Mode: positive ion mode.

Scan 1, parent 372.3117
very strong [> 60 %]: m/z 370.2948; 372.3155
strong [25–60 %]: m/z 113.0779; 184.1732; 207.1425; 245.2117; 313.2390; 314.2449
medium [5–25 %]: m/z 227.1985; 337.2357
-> Formula candidates: C21H42NO4+ (47% of fragment height). Neutral losses: C3H9N to 313.2390. Retention time: 333 s.

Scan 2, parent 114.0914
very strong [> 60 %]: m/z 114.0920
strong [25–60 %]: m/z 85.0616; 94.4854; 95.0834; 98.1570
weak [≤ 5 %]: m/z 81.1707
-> Composition C6H12NO+; not identified further. Some main peaks are unassigned, so the spectrum may be mixed. Retention time: 352 s.

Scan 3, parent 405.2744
very strong [> 60 %]: m/z 405.2701 [C21H38N2NaO4+ (precursor)]
medium [5–25 %]: m/z 123.0550 [C6H7N2O+]; 152.0325 [C5H7NNaO3+]; 153.0181 [C7H5O4+]; 170.0487; 241.0519; 258.2780 [C16H36NO+]; 269.2087; 388.2483 [C21H35NNaO4+ (NH3 lost)]; 389.2478
-> Likely formula C21H38N2O4 ([M+Na]+, ion C21H38N2NaO4+). This ion alone may not settle the call. Retention time: 364 s.

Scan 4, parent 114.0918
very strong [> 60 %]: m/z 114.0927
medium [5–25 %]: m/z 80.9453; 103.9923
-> Composition C6H12NO+; not identified further. This scan alone may not settle the call. Retention time: 359 s.

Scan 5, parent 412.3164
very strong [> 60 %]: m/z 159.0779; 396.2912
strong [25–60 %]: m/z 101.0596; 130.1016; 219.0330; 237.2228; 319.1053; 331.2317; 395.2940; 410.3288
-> Tentative composition C22H42N3O4+. This scan alone may not settle the call. Retention time: 356 s.

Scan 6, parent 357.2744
very strong [> 60 %]: m/z 129.0663 [C5H9N2O2+]; 130.0496 [C5H8NO3+]; 147.0762 [C5H11N2O3+]
strong [25–60 %]: m/z 211.2063 [C14H27O+]; 357.2752 [C19H37N2O4+ (precursor)]
medium [5–25 %]: m/z 229.2383; 313.2062; 331.2102; 339.2761; 340.2491 [C19H34NO4+ (NH3 lost)]
-> [M+H]+ of C19H36N2O4; probably Gln-C14:0, CCCCCCCCCCCCCC(=O)NC(CCC(N)=O)C(=O)O or a near isomer. Retention time: 346 s.
Possible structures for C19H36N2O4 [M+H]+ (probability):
Gln-C14:0, CCCCCCCCCCCCCC(=O)NC(CCC(N)=O)C(=O)O: 0.43
5-amino-5-oxo-4-(tetradecanoylamino)pentanoic acid, CCCCCCCCCCCCCC(=O)NC(CCC(=O)O)C(N)=O: 0.06
something else: 0.51

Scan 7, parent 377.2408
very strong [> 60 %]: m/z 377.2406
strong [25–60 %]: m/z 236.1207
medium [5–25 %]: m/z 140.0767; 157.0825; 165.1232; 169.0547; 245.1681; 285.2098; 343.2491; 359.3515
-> Composition C19H34N2NaO4+; not identified further. This ion alone may not settle the call. Retention time: 325 s.

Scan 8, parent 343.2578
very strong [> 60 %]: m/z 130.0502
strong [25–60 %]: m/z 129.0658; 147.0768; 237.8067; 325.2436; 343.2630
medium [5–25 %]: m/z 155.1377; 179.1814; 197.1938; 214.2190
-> Likely formula C18H34N2O4 ([M+H]+, ion C18H35N2O4+). Retention time: 326 s.

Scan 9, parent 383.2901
very strong [> 60 %]: m/z 130.0504 [C5H8NO3+]; 383.2905 [C21H39N2O4+ (precursor)]
strong [25–60 %]: m/z 129.0670 [C5H9N2O2+]; 147.0768 [C5H11N2O3+]
medium [5–25 %]: m/z 121.1024 [C9H13+]; 148.0797; 237.2233; 254.2490 [C16H32NO+]; 365.2825 [C21H37N2O3+ (H2O lost)]; 366.2629 [C21H36NO4+ (NH3 lost)]
-> Likely the lipid FA 16:1 amide of glutamine (C21H38N2O4, [M+H]+). This scan alone may not settle the call. Retention time: 365 s.

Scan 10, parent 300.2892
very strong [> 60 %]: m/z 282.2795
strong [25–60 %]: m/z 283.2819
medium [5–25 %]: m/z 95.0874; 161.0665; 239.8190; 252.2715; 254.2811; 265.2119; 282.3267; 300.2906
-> Composition C18H38NO2+; not identified further. Retention time: 339 s.

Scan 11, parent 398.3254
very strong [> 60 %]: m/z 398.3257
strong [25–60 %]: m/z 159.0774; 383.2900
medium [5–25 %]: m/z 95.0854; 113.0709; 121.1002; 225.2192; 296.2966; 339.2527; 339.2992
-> Tentative composition C23H44NO4+. This scan alone may not settle the call. Retention time: 357 s.

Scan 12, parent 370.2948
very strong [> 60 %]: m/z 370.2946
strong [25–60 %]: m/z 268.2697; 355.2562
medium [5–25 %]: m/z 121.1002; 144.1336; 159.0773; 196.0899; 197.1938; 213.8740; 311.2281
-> Tentative composition C21H40NO4+. This scan alone may not settle the call. Some main peaks are unassigned, so the spectrum may be mixed. Retention time: 326 s.

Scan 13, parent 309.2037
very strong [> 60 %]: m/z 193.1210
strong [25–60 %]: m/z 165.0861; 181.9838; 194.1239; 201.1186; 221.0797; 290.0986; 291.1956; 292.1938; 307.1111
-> Tentative composition C18H29O4+. This scan alone may not settle the call. Some main peaks are unassigned, so the spectrum may be mixed. Retention time: 359 s.

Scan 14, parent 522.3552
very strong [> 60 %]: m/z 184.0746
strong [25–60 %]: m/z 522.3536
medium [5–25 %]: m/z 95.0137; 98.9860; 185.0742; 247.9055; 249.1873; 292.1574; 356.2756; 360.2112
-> Composition C26H53NO7P+; not identified further. This scan alone may not settle the call. Retention time: 366 s.

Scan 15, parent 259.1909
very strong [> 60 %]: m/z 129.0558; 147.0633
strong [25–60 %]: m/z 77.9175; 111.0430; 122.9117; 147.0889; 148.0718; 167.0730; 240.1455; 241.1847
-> Likely formula C14H26O4 ([M+H]+, ion C14H27O4+). Retention time: 346 s.

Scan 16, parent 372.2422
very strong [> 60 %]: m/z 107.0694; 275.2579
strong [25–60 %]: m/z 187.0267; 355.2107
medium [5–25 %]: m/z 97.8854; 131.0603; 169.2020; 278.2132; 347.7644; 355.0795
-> Composition C16H38NO6S+; not identified further. This scan alone may not settle the call. Retention time: 372 s.

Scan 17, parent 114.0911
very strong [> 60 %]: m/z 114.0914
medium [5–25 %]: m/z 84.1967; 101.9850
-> Composition C6H12NO+; not identified further. This scan alone may not settle the call. Retention time: 350 s.

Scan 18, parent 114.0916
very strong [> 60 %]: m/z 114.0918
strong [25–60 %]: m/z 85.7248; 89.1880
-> Tentative composition C6H12NO+. This scan alone may not settle the call. Retention time: 356 s.

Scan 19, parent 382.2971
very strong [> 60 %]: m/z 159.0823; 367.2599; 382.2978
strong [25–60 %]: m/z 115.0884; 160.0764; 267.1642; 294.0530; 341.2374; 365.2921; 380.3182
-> Tentative composition C22H40NO4+. This scan alone may not settle the call. Some main peaks are unassigned, so the spectrum may be mixed. Retention time: 326 s.

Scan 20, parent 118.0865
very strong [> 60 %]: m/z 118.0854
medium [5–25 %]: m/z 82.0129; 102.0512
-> Tentative composition C5H12NO2+. This scan alone may not settle the call. Retention time: 372 s.

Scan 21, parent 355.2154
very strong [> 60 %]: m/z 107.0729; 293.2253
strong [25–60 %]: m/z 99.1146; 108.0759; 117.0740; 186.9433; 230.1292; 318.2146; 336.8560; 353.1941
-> Tentative composition C16H35O6S+. This scan alone may not settle the call. Some main peaks are unassigned, so the spectrum may be mixed. Retention time: 372 s.

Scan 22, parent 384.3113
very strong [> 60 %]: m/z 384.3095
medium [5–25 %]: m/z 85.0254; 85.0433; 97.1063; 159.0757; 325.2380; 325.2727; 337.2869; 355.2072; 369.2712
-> Tentative composition C22H42NO4+. Retention time: 350 s.

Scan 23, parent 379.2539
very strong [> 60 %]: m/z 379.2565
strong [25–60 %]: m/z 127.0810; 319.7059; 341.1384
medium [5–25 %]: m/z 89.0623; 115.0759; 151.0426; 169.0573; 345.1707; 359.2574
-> Composition C19H36N2NaO4+; not identified further. This ion alone may not settle the call. Retention time: 346 s.

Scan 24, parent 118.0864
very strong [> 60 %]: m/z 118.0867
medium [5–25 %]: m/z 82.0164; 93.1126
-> Tentative composition C5H12NO2+. This scan alone may not settle the call. Retention time: 370 s.

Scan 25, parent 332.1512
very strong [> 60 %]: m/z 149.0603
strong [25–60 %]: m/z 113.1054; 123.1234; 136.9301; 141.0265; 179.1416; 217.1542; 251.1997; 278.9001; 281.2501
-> Tentative composition C18H22NO5+. This scan alone may not settle the call. Some main peaks are unassigned, so the spectrum may be mixed. Retention time: 347 s.

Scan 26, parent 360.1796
very strong [> 60 %]: m/z 163.0752 [C10H11O2+]
strong [25–60 %]: m/z 105.0333 [C7H5O+]
medium [5–25 %]: m/z 164.0787; 327.2493
weak [≤ 5 %]: m/z 163.1068; 163.1926; 165.0798; 165.1104; 191.1772; 261.2287
-> Composition C20H26NO5+; not identified further. This scan alone may not settle the call. Retention time: 367 s.

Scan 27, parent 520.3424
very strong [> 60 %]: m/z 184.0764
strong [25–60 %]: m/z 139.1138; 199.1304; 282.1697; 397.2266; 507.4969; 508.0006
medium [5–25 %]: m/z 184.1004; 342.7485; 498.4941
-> Tentative composition C26H51NO7P+. This scan alone may not settle the call. Some main peaks are unassigned, so the spectrum may be mixed. Retention time: 346 s.

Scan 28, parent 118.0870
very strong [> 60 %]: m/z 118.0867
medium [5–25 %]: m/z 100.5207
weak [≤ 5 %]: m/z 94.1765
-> Composition C5H12NO2+; not identified further. This scan alone may not settle the call. Retention time: 374 s.

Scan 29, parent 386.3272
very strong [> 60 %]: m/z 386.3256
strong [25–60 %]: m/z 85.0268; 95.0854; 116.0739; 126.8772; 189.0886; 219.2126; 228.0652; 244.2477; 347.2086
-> Tentative composition C22H44NO4+. This scan alone may not settle the call. Some main peaks are unassigned, so the spectrum may be mixed. Retention time: 354 s.

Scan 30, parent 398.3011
very strong [> 60 %]: m/z 381.2747 [C21H37N2O4+ (NH3 lost)]
strong [25–60 %]: m/z 382.2801
medium [5–25 %]: m/z 113.0695 [C5H9N2O+]; 114.0549 [C5H8NO2+]; 123.1206; 159.0767 [C6H11N2O3+]; 160.0773; 205.1944 [C15H25+]; 223.2029; 396.3077
-> Likely the lipid FA 15:1 amide of citrulline (C21H39N3O4, [M+H]+). Retention time: 341 s.

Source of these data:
Organism or sample type: Homo sapiens
Instrument: maXis
Clinical group: healthy
Treatment: personal products resumed
Method: C18 positive ESI, maXis Q-TOF
Material: skin swab, Armpit
Time: week 9
Dataset: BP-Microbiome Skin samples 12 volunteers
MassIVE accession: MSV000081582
